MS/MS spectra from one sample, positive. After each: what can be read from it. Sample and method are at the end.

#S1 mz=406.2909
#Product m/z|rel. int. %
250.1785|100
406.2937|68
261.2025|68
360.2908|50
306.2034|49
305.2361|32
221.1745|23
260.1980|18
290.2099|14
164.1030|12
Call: Ion formula probably C22H41NNaO4+. Retention time: 2.5 min.
Annotated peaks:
  221.1745 = C11H25O4+
  260.1980 = C15H27NNaO+
  290.2099 = C16H29NNaO2+
  305.2361 = C19H31NO2+•
  306.2034 = C16H29NNaO3+
  406.2937 = C22H41NNaO4+ precursor

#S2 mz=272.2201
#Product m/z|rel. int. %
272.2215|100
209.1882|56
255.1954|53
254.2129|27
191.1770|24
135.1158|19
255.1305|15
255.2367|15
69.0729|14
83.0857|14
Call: Ranked ion formulas (unconfirmed): C15H30NO3+ (51% of fragment height). If right, neutral C15H29NO3, [M+H]+. Under C15H30NO3+: fragments: 255.1954 C15H27O3+, 254.2129 C15H28NO2+, 209.1882 C14H25O+, 135.1158 C10H15+, 83.0857 C6H11+. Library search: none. Retention time: 3.2 min.

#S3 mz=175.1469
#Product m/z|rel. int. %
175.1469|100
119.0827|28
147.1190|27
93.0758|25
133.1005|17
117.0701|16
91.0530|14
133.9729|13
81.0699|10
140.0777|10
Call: The ion is C13H19+. Possibly formed in the source. Retention time: 3.0 min.

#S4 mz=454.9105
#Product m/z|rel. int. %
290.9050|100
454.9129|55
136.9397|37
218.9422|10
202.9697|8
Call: Likely inorganic or metal-containing ion. Retention time: 0.4 min.

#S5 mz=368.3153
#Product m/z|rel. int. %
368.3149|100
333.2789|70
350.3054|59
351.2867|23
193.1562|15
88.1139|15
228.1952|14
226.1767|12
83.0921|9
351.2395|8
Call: Likely formula C22H41NO3 ([M+H]+, ion C22H42NO3+). Retention time: 1.6 min.
Annotated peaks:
  228.1952 = C13H26NO2+
  333.2789 = C22H37O2+ loss of H2O + NH3
  350.3054 = C22H40NO2+ loss of H2O
  351.2867 = C22H39O3+ loss of NH3
  368.3149 = C22H42NO3+ precursor

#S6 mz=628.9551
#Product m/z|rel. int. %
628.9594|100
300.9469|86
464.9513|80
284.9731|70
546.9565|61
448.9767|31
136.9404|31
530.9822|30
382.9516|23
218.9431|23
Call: Likely inorganic or metal-containing ion. Retention time: 0.5 min.

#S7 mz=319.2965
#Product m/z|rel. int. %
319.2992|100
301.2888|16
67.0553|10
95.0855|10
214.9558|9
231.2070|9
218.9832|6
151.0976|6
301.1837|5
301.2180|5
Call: Low-mass fragments fit 95.0855 C7H11+, 67.0553 C5H7+. No formula scored well. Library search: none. Retention time: 2.0 min.

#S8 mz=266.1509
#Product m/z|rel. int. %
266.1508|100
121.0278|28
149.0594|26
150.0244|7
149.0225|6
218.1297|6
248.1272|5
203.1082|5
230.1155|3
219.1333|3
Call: Ion formula probably C13H25KNO2+. Another ion of the same compound would help confirm this. Retention time: 0.5 min.

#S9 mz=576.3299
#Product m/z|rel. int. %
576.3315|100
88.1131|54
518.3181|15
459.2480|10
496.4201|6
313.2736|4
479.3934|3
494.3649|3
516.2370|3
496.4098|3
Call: Low-mass fragments fit 88.1131 C5H14N+. Ranked ion formulas (unconfirmed): C26H52NNaO9P+ (68% of fragment height). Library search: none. Retention time: 1.5 min.

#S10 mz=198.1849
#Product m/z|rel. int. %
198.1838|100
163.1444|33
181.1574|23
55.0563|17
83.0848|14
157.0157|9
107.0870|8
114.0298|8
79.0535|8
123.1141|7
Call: The ion is C12H24NO+. A better scan would help confirm this. Retention time: 3.0 min.

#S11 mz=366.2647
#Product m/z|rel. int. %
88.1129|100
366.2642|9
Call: Ion formula probably C21H36NO4+. Retention time: 2.4 min.
Annotated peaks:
  88.1129 = C5H14N+
  366.2642 = C21H36NO4+ precursor

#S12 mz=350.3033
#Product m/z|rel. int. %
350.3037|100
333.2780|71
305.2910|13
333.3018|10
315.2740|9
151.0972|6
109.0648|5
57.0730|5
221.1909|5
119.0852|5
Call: Ion formula probably C22H40NO2+. Retention time: 3.1 min.
Annotated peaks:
  109.0648 = C7H9O+
  119.0852 = C9H11+
  221.1909 = C15H25O+
  333.2780 = C22H37O2+ loss of NH3
  333.3018 = C22H39NO+•
  350.3037 = C22H40NO2+ precursor

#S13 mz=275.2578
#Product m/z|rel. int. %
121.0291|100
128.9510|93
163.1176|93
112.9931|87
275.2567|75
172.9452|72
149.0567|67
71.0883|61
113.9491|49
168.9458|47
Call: Ion formula probably C16H35O3+. A better scan would help confirm this. Retention time: 2.0 min.

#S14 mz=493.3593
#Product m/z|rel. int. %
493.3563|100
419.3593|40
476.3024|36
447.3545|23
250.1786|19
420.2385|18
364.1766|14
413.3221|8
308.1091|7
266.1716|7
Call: Ion formula probably C26H50N2NaO5+. Retention time: 1.4 min.

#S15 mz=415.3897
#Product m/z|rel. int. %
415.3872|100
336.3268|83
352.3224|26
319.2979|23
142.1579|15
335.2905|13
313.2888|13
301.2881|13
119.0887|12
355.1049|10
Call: Low-mass fragments fit 142.1579 C9H20N+. Ranked ion formulas (unconfirmed): C24H51N2O3+ (49% of fragment height). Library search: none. Retention time: 1.9 min.

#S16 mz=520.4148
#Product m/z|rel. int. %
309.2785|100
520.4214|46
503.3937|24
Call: Likely formula C28H54O7 ([M+NH4]+, ion C28H58NO7+). Some main peaks are unassigned, so the spectrum may be mixed. Retention time: 3.1 min.

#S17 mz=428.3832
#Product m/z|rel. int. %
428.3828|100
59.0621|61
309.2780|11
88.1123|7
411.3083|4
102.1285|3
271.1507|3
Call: Low-mass fragments fit 102.1285 C6H16N+, 88.1123 C5H14N+. No formula scored well. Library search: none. Retention time: 1.9 min.

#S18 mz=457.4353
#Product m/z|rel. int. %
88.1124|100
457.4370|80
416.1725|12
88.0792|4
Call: Low-mass fragments fit 88.1124 C5H14N+. Ranked ion formulas (unconfirmed): C27H57N2O3+ (53% of fragment height). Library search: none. Retention time: 1.9 min.

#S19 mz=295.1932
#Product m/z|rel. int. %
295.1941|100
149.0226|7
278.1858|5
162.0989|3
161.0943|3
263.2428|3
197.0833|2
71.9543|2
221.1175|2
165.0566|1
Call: Ion formula probably C14H31O4S+. Retention time: 2.2 min.

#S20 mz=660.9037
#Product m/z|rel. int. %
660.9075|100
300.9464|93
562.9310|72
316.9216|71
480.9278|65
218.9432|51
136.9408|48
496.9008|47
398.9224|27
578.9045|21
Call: Likely inorganic or metal-containing ion. Retention time: 0.5 min.

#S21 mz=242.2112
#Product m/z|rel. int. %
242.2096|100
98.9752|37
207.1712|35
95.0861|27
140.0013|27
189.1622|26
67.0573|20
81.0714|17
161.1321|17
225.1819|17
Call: The ion is C14H28NO2+. Retention time: 1.9 min.

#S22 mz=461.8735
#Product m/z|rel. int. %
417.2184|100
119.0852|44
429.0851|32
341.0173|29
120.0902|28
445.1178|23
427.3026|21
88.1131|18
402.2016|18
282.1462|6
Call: Low-mass fragments fit 119.0852 C9H11+, 88.1131 C5H14N+. No formula scored well. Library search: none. Retention time: 0.7 min.

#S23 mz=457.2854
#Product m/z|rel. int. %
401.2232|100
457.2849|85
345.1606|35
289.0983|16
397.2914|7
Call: Likely formula C28H41O3P ([M+H]+, ion C28H42O3P+). Retention time: 3.7 min.
Annotated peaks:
  289.0983 = C16H18O3P+
  345.1606 = C20H26O3P+
  401.2232 = C24H34O3P+ loss of C4H8
  457.2849 = C28H42O3P+ precursor
Chance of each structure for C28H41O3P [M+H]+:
  CC(C)(C)c1cc(C(C)(C)C)c2op(O)oc3c(C(C)(C)C)cc(C(C)(C)C)cc3c2c1 (0.27)
  other (0.73)

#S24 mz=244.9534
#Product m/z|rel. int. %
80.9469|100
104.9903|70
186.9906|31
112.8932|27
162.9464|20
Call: Likely inorganic or metal-containing ion. Retention time: 0.4 min.

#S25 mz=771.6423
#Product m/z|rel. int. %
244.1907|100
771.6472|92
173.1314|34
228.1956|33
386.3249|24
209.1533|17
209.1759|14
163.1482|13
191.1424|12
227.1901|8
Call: Low-mass fragments fit 163.1482 C12H19+. No formula scored well. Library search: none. Retention time: 3.1 min.

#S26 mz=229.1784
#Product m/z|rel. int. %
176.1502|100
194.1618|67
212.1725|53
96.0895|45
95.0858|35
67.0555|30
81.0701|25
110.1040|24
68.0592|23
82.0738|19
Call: Likely formula C13H24O3 ([M+H]+, ion C13H25O3+). Some main peaks are unassigned, so the spectrum may be mixed. Retention time: 3.0 min.

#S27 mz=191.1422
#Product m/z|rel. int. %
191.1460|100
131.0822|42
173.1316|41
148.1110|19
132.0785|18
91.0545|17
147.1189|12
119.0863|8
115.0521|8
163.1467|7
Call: Precursor loses H2O to 173.1316, CO to 163.1467. Low-mass fragments fit 119.0863 C9H11+, 91.0545 C7H7+. Commonly read as 91.0545 (benzyl or tropylium), though other structures fit. No formula scored well. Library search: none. Retention time: 3.0 min.

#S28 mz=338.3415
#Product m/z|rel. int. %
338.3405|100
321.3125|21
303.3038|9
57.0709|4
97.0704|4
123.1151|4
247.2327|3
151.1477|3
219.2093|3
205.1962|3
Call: Tentatively the lipid FA 22:1 amide (C22H43NO, [M+H]+). Retention time: 2.5 min.
Annotated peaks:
  57.0709 = C4H9+
  151.1477 = C11H19+
  303.3038 = C22H39+ loss of H2O + NH3
  321.3125 = C22H41O+ loss of NH3
  338.3405 = C22H44NO+ precursor

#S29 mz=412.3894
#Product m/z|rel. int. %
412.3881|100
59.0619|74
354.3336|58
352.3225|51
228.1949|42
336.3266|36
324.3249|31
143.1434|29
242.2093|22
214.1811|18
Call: Low-mass fragments fit 143.1434 C9H19O+. No formula scored well. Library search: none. Retention time: 1.9 min.

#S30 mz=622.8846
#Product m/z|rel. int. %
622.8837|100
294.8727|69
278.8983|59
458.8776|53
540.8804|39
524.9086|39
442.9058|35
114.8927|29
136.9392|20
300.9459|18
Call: Likely inorganic or metal-containing ion. Retention time: 0.4 min.

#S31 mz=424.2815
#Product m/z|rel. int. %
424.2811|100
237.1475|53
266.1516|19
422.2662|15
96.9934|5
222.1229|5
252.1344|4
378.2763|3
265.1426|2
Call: Ranked ion formulas (unconfirmed): C22H38N3O5+ (89% of fragment height). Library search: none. Retention time: 3.0 min.

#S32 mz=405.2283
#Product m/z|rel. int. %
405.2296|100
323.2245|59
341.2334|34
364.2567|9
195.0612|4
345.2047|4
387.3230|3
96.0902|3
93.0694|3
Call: Low-mass fragments fit 93.0694 C7H9+. Ranked ion formulas (unconfirmed): C24H29N4O2+ (67% of fragment height). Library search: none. Retention time: 3.2 min.

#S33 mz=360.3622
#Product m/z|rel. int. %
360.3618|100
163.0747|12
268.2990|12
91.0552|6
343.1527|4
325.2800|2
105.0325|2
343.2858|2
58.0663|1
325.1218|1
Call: The ion is C25H46N+. Retention time: 2.5 min.

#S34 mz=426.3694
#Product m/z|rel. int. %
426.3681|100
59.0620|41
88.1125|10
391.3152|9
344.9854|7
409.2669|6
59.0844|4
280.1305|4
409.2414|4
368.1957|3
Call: Low-mass fragments fit 88.1125 C5H14N+, 59.0844 C4H11+. No formula scored well. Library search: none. Retention time: 1.6 min.

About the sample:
Source: Homo sapiens
Sample: dose: 200 uM; method: QTOF positive mode; time: 24 h; strain: Huh7 Lok cell line; treatment: oleic acid; medium: delipidated serum DMEM; genotype: GCKR knockdown; material: cells
Data set: Metabolomics Workbench ST000685 - GNPS - Lipidomics analysis for human liver cell lines
Tags: Metabolomics Workbench, ST000685, MS analysis
